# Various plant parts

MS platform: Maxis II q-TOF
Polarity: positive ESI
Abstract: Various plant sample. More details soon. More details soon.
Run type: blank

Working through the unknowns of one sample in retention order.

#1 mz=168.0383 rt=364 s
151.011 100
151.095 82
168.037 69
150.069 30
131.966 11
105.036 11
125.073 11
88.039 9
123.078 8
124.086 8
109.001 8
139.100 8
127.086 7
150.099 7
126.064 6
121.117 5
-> Low-mass fragments fit 88.039 C3H6NO2+.

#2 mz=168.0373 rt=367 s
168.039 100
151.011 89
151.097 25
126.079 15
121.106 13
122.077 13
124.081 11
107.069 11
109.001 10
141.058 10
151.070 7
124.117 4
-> Unassigned.

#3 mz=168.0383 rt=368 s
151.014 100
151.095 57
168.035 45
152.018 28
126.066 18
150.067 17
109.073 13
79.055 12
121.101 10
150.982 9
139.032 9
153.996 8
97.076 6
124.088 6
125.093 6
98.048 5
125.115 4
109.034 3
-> Unassigned.

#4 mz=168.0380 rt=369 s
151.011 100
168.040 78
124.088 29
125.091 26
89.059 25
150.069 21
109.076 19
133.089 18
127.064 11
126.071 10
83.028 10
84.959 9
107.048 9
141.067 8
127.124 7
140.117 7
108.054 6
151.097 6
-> Low-mass fragments fit 89.059 C4H9O2+. Possible markers: 89.059 (polyethylene glycol unit).

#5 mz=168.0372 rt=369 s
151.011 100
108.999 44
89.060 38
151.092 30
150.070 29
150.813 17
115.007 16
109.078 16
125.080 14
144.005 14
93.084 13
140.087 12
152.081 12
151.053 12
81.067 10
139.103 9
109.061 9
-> No confident match or formula.

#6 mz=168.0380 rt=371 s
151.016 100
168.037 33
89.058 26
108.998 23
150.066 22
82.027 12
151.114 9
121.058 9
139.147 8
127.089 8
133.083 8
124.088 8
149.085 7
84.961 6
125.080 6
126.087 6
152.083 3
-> Low-mass fragments fit 89.058 C4H9O2+. Possible markers: 89.058 (polyethylene glycol unit).

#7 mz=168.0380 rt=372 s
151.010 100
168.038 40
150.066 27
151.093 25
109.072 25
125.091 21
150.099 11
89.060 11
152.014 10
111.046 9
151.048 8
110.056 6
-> Best ion formula, uncertain: C4H7N3NaO3+.

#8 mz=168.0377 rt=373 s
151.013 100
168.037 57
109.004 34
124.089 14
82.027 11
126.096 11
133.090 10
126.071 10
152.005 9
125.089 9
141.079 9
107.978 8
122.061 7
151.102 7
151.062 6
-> Candidate ion formulas, none certain: C4H7N3NaO3+ (score 0.23, explains 43%).

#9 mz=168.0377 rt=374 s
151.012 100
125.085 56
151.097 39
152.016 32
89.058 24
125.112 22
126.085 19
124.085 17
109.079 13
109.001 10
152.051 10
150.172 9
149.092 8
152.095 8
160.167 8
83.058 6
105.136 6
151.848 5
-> Low-mass fragments fit 89.058 C4H9O2+. Possible markers: 89.058 (polyethylene glycol unit).

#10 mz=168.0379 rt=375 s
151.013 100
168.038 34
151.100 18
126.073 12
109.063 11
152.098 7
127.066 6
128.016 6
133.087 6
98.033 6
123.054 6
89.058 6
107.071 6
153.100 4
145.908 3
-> Low-mass fragments fit 89.058 C4H9O2+. Candidate ion formulas, none certain: C4H7N3NaO3+ (score 0.11, explains 33%).

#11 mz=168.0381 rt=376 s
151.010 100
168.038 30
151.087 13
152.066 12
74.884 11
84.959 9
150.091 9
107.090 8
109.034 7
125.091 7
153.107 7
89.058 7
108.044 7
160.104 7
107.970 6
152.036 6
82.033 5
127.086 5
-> Low-mass fragments fit 89.058 C4H9O2+.

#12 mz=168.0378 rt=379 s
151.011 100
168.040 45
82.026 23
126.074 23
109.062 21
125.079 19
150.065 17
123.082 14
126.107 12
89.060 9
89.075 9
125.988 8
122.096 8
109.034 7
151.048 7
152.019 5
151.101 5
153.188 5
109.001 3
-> Low-mass fragments fit 89.060 C4H9O2+. Candidate ion formulas, none certain: C4H7N3NaO3+ (score 0.12, explains 34%).

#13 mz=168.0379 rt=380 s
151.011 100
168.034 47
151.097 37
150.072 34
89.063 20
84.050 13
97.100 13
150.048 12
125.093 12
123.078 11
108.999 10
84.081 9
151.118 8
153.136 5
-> No confident match or formula.

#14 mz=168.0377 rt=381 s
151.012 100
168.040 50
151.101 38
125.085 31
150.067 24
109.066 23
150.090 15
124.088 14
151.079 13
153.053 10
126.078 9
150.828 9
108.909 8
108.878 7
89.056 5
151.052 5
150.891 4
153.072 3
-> Unknown.

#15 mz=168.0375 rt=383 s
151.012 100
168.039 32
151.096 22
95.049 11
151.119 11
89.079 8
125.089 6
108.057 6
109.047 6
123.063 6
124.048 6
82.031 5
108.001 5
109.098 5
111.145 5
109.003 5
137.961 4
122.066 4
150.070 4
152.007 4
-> Candidate ion formulas, none certain: C4H7N3NaO3+ (score 0.20, explains 40%).

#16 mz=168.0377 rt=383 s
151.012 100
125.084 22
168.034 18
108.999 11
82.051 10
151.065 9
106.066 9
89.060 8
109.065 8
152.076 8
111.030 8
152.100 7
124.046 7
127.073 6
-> Candidate ion formulas, none certain: C4H7N3NaO3+ (score 0.22, explains 40%).

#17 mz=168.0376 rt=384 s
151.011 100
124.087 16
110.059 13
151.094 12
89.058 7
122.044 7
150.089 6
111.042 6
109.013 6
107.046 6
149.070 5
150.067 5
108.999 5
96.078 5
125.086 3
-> Low-mass fragments fit 89.058 C4H9O2+. Candidate ion formulas, none certain: C4H7N3NaO3+ (score 0.30, explains 53%).

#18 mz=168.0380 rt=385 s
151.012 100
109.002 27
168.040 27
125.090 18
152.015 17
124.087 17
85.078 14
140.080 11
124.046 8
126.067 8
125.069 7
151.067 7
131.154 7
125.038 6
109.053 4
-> No confident match or formula.

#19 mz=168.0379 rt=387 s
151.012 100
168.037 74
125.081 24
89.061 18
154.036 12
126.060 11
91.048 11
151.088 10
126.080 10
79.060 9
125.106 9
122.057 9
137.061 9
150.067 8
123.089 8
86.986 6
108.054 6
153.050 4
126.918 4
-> Unassigned.

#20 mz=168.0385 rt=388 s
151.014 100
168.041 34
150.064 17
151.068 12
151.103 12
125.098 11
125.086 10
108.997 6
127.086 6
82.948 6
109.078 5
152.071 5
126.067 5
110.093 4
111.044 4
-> Candidate ion formulas, none certain: C6H6N3O3+ (score 0.70, explains 25%). Top candidate: [M+H]+ of C6H5N3O3.

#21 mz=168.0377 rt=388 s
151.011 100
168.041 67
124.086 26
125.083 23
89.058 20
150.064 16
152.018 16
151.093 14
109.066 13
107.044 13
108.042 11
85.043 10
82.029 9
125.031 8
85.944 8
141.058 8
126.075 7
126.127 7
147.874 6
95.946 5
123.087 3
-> Low-mass fragments fit 89.058 C4H9O2+. Possible markers: 89.058 (polyethylene glycol unit). Candidate ion formulas, none certain: C4H7N3NaO3+ (score 0.21, explains 43%).

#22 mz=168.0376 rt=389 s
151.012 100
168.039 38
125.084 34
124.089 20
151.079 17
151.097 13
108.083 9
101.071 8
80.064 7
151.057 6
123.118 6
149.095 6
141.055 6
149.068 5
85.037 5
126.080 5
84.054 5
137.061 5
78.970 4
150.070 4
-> Unassigned.
